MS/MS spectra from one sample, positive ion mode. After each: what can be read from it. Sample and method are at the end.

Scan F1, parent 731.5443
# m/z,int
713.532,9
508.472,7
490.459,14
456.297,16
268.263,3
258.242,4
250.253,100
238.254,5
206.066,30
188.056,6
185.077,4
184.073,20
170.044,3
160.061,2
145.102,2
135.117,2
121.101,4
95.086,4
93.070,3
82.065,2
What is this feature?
Tentative composition C39H75N2O10+. Confidence 0.57. RT = 7.3 min.
Ranked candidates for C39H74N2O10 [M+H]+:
- CC(C)CCCCCCCCCC=CC(O)C(COC1(C(=O)O)OC(CN)C(O)C(O)C1O)NC(=O)C(O)CCCCCCCCCCC(C)C 0.15
- not listed 0.85
Annotated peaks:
- 713.532 = C39H73N2O9+
- 508.472 = C32H62NO3+
- 456.297 = C24H42NO7+
- 250.253 = C17H32N+
- 238.254 = C16H32N+
- 206.066 = C7H12NO6+
- 188.056 = C7H10NO5+
- 184.073 = C9H12O4+•
- 95.086 = C7H11+

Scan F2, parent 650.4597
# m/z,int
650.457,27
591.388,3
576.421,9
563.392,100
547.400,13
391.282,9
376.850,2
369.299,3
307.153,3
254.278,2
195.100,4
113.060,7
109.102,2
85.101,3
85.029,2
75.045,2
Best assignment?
Tentative composition C35H65NNaO8+. Another ion of the same compound would help confirm this. Confidence 0.52. RT = 6.8 min.
Annotated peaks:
- 650.457 = C35H65NNaO8+ precursor
- 576.421 = C32H59NNaO6+
- 391.282 = C22H40NaO4+
- 195.100 = C9H16NaO3+
- 113.060 = C6H9O2+

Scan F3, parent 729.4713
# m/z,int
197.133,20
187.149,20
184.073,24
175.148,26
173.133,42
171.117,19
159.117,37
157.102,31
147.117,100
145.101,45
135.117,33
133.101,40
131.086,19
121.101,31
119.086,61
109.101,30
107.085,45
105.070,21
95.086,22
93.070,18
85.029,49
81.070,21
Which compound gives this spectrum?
Tentative composition C46H65O7+. A better scan would help confirm this. Confidence 0.76. RT = 7.4 min.
Annotated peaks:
- 197.133 = C15H17+
- 187.149 = C14H19+
- 184.073 = C9H12O4+•
- 175.148 = C13H19+
- 173.133 = C13H17+
- 171.117 = C13H15+
- 159.117 = C12H15+
- 157.102 = C12H13+
- 147.117 = C11H15+
- 145.101 = C11H13+
- 135.117 = C10H15+
- 133.101 = C10H13+
- 131.086 = C10H11+
- 121.101 = C9H13+
- 119.086 = C9H11+
- 109.101 = C8H13+
- 107.085 = C8H11+
- 105.070 = C8H9+
- 95.086 = C7H11+
- 93.070 = C7H9+
- 85.029 = C4H5O2+
- 81.070 = C6H9+

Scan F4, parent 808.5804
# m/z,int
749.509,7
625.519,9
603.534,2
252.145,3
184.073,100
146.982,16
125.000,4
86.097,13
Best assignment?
Tentative composition C44H84NNaO8P+. Likely class: Glycerophospholipids. A better scan would help confirm this. Confidence 0.72. RT = 7.1 min.
Annotated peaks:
- 749.509 = C41H75NaO8P+
- 146.982 = C2H5NaO4P+
- 86.097 = C5H12N+

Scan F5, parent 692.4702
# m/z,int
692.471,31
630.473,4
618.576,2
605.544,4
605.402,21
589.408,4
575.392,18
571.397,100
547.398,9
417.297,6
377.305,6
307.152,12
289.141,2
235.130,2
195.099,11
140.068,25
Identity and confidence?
Tentative composition C37H67NNaO9+. Confidence 0.57. RT = 6.7 min.
Annotated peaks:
- 692.471 = C37H67NNaO9+ precursor
- 571.397 = C33H56NaO6+
- 417.297 = C24H42NaO4+
- 377.305 = C24H41O3+
- 307.152 = C15H24NaO5+
- 195.099 = C9H16NaO3+
- 140.068 = C5H11NNaO2+

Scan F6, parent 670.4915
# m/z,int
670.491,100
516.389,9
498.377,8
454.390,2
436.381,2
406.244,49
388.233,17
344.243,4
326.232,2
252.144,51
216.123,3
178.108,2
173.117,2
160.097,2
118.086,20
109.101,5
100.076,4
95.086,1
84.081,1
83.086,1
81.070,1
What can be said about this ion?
By mass alone: 118.086 C5H12NO2+, 109.101 C8H13+. Formula candidates: C37H68NO9+ (100% of fragment height). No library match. RT = 6.7 min

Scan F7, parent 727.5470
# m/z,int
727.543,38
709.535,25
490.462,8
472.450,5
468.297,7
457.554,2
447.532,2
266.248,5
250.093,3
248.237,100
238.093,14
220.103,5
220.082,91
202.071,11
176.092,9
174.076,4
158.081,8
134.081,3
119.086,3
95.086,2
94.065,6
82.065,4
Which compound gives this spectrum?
Mass differences fit H2O to 709.535. By mass alone: 94.065 C6H8N+. Formula: undetermined. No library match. RT = 7.2 min

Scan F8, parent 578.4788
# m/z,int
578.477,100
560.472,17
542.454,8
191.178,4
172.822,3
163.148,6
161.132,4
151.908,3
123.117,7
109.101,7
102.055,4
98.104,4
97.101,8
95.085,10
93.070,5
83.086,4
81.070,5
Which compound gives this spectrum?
By mass alone: 163.148 C12H19+, 123.117 C9H15+, 109.101 C8H13+, 102.055 C4H8NO2+, 97.101 C7H13+, 95.085 C7H11+, 93.070 C7H9+, 83.086 C6H11+, 81.070 C6H9+. Formula: undetermined. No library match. RT = 6.8 min

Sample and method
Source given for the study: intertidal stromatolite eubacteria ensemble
Acquired on: Q Exactive
Study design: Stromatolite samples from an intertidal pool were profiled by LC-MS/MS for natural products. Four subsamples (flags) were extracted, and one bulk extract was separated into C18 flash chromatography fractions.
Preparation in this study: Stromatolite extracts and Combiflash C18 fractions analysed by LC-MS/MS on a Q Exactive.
Setting: intertidal pool
Material: stromatolite
Flag: 3
Project: South African Stromatolites 03/18 Scoenmakerskop
